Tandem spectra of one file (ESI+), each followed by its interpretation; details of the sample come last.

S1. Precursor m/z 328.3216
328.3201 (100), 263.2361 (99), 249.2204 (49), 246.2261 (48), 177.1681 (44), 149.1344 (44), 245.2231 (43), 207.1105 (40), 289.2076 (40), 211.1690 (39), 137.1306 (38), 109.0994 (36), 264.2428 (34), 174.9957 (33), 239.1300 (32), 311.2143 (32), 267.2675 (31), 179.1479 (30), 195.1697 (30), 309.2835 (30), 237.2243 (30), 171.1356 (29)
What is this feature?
Best ion formula, uncertain: C20H42NO2+. Some main peaks are unassigned, so the spectrum may be mixed. RT = 450 s

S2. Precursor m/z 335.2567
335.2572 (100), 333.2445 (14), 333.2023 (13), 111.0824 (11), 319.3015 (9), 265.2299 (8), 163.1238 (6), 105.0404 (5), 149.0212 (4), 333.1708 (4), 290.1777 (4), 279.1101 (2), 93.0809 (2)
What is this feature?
Best ion formula, uncertain: C21H35O3+. This scan alone may not settle the call. RT = 451 s

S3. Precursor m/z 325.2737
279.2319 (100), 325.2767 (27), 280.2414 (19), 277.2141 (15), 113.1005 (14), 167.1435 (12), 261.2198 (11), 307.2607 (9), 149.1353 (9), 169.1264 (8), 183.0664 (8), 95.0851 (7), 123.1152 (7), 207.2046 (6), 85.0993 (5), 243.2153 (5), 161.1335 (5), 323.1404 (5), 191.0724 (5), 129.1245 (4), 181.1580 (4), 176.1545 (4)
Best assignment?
Likely formula C20H36O3 ([M+H]+, ion C20H37O3+). Estimated probability 0.78. RT = 452 s.
Annotated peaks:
95.0851 = C7H11+
161.1335 = C12H17+
167.1435 = C11H19O+
181.1580 = C12H21O+
261.2198 = C18H29O+
277.2141 = C18H29O2+
279.2319 = C18H31O2+
307.2607 = C20H35O2+
325.2767 = C20H37O3+ precursor

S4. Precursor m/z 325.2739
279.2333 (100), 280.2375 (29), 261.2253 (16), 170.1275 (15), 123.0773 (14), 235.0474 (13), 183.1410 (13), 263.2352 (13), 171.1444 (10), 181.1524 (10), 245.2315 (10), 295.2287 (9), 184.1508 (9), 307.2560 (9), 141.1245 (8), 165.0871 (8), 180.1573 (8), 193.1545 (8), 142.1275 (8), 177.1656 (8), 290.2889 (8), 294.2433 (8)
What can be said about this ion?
Best ion formula, uncertain: C20H37O3+. Estimated probability 0.65. RT = 454 s.
Annotated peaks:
263.2352 = C18H31O+
279.2333 = C18H31O2+
295.2287 = C18H31O3+

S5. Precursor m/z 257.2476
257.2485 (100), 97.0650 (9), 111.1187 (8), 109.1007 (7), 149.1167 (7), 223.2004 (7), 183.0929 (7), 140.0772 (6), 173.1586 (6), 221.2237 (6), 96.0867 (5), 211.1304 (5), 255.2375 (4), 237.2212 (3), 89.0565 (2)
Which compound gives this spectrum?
The ion is C16H33O2+. RT = 455 s

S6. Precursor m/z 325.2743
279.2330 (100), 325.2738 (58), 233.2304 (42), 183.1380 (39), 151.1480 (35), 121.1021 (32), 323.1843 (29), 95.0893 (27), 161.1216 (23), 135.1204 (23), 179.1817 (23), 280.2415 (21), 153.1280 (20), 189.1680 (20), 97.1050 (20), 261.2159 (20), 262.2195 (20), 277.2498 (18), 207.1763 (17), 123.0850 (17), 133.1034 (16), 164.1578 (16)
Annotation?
The ion is C20H37O3+. This scan alone may not settle the call. Some main peaks are unassigned, so the spectrum may be mixed. RT = 457 s

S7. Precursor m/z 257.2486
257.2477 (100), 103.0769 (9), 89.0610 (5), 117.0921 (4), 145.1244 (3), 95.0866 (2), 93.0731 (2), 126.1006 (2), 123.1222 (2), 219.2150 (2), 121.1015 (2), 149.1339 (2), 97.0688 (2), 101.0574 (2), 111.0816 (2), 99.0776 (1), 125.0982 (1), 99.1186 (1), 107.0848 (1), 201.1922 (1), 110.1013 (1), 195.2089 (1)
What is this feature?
Best ion formula, uncertain: C16H33O2+. RT = 458 s

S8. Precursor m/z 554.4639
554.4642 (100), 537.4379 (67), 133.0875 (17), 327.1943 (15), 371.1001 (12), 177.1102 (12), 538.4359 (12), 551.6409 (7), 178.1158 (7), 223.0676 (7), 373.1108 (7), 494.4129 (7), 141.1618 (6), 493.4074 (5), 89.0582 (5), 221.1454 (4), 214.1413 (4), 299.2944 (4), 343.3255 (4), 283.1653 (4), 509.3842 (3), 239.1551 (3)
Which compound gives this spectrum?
Best ion formula, uncertain: C29H64NO8+. Another ion of the same compound would help confirm this. RT = 462 s

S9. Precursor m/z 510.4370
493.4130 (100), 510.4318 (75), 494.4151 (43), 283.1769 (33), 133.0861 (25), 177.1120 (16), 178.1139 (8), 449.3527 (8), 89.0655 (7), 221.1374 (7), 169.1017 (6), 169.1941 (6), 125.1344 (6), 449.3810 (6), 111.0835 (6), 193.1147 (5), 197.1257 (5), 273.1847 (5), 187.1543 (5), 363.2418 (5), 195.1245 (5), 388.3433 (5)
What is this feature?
Best ion formula, uncertain: C27H60NO7+. Another ion of the same compound would help confirm this. Estimated probability 0.68. RT = 464 s.
Annotated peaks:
169.1017 = C13H13+
169.1941 = C12H25+
283.1769 = C12H27O7+
449.3810 = C25H53O6+
493.4130 = C27H57O7+
510.4318 = C27H60NO7+ precursor

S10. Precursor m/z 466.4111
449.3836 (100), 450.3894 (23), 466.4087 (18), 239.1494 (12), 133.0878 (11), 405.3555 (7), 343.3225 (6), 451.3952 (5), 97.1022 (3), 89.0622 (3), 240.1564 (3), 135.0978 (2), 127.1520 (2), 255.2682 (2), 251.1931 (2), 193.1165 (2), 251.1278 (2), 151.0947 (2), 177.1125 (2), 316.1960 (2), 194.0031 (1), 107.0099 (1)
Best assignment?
[M+NH4]+ of C25H52O6; a weak lead is CCCCCCCCCCCCCCCOCCOCCOCCOCCOCCO or something close to it. Class: Organooxygen compounds. Estimated probability 0.56. RT = 464 s.
Ranked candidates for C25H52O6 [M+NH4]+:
0.56 CCCCCCCCCCCCCCCOCCOCCOCCOCCOCCO
0.44 not listed
Annotated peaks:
239.1494 = C10H23O6+
405.3555 = C23H49O5+
449.3836 = C25H53O6+
466.4087 = C25H56NO6+ precursor

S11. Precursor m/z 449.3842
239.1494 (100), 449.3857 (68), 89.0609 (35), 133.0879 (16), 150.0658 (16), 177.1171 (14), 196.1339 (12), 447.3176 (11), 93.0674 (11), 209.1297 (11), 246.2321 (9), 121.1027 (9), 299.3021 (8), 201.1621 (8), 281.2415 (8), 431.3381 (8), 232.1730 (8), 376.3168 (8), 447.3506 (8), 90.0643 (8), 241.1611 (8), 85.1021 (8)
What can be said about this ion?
Likely formula C25H52O6 ([M+H]+, ion C25H53O6+). This scan alone may not settle the call. Estimated probability 0.86. RT = 465 s.
Ranked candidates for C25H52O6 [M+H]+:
0.31 CCCCCCCCCCCCCCCOCCOCCOCCOCCOCCO
0.07 CCCCCCCCOCCOCCOCCOCCOCCOCCCCCCC
0.06 CCCCCCCCCCOCCOCCOCCOCCOCCOCCCCC
0.56 not listed
Annotated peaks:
85.1021 = C6H13+
201.1621 = C15H21+
239.1494 = C10H23O6+
449.3857 = C25H53O6+ precursor

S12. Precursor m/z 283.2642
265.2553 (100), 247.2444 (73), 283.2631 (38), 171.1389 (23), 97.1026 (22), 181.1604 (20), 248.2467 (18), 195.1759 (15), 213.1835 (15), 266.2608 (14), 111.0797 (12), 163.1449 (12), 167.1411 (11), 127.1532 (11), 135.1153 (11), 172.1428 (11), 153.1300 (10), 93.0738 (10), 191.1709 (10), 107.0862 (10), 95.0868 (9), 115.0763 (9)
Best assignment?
The ion is C18H35O2+. This scan alone may not settle the call. RT = 465 s

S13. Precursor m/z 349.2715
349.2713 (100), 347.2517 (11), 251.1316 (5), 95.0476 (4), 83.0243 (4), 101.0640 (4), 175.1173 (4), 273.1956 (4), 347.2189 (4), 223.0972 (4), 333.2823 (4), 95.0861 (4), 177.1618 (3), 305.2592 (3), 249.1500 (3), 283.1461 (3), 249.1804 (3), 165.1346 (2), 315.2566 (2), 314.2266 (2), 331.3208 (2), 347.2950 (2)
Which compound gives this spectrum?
The ion is C22H37O3+. This scan alone may not settle the call. RT = 467 s

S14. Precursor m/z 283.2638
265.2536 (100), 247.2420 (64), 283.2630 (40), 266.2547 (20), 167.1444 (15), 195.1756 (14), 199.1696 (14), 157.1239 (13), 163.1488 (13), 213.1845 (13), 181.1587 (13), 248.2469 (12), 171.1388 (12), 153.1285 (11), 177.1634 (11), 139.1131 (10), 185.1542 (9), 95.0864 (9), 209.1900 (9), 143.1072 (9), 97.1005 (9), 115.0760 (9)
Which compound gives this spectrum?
Likely formula C18H34O2 ([M+H]+, ion C18H35O2+). Class: Fatty Acyls. Estimated probability 0.84. RT = 468 s.
Annotated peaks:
95.0864 = C7H11+
97.1005 = C7H13+
115.0760 = C6H11O2+
143.1072 = C8H15O2+
153.1285 = C10H17O+
171.1388 = C10H19O2+
181.1587 = C12H21O+
185.1542 = C11H21O2+
195.1756 = C13H23O+
199.1696 = C12H23O2+
209.1900 = C14H25O+
213.1845 = C13H25O2+
247.2420 = C18H31+
265.2536 = C18H33O+
283.2630 = C18H35O2+ precursor

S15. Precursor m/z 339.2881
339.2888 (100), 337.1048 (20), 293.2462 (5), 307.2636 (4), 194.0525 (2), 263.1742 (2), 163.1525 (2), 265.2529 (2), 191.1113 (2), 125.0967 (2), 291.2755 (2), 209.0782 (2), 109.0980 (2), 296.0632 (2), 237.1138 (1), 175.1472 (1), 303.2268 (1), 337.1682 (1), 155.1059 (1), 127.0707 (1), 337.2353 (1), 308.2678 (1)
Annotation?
Best ion formula, uncertain: C21H39O3+. This scan alone may not settle the call. RT = 468 s

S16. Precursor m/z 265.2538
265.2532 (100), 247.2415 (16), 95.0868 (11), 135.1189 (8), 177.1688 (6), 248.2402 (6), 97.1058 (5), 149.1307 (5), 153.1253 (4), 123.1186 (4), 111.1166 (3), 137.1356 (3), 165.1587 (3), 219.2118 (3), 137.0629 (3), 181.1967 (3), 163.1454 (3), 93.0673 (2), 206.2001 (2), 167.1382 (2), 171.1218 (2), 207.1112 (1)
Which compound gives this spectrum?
Likely formula C18H32O ([M+H]+, ion C18H33O+). RT = 468 s

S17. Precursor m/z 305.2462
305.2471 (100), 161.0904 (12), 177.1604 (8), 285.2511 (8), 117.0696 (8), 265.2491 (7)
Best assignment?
The ion is C18H34NaO2+. Another ion of the same compound would help confirm this. RT = 468 s

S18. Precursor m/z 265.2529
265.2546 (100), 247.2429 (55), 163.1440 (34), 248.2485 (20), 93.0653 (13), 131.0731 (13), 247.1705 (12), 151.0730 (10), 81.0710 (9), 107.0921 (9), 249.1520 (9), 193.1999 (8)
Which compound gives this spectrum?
The ion is C18H33O+. RT = 469 s

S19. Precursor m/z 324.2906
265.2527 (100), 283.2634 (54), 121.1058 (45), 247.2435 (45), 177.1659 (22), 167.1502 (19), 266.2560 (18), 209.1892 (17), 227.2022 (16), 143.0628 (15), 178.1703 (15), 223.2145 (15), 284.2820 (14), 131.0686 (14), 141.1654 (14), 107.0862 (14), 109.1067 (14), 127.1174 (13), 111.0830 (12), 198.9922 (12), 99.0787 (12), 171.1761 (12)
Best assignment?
Best ion formula, uncertain: C20H38NO2+. RT = 469 s

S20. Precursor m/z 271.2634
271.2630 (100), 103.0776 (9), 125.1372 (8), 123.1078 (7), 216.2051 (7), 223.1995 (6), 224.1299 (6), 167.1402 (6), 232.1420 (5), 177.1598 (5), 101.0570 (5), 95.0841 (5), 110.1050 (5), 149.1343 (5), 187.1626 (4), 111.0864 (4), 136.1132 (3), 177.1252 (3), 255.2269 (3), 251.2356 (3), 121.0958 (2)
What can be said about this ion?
The ion is C17H35O2+. This scan alone may not settle the call. RT = 471 s

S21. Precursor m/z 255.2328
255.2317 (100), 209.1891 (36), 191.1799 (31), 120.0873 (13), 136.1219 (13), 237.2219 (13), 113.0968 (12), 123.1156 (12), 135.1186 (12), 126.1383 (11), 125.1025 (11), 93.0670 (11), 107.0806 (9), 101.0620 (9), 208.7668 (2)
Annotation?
Likely formula C16H30O2 ([M+H]+, ion C16H31O2+). Estimated probability 0.77. RT = 471 s.
Annotated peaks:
113.0968 = C7H13O+
123.1156 = C9H15+
191.1799 = C14H23+
209.1891 = C14H25O+
237.2219 = C16H29O+
255.2317 = C16H31O2+ precursor

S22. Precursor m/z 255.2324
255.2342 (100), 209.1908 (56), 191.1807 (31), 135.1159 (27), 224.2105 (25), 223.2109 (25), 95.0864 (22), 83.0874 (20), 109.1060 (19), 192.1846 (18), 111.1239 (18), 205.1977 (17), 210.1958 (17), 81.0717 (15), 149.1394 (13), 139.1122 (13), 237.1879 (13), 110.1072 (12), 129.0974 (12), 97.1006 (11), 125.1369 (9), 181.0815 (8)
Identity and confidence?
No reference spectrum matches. Formula candidates: C16H31O2+ 0.42. Mass differences fit C2H6O to 209.1908. Small ions: 97.1006 C7H13+, 95.0864 C7H11+. RT = 472 s

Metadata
Organism or sample type: Homo sapiens
MS platform: maXis
Preparation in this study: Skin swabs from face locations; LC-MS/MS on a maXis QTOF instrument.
Run details: time: end of washout, week 4; material: facial skin swab; treatment: no cleanser (washout, water only)
Project: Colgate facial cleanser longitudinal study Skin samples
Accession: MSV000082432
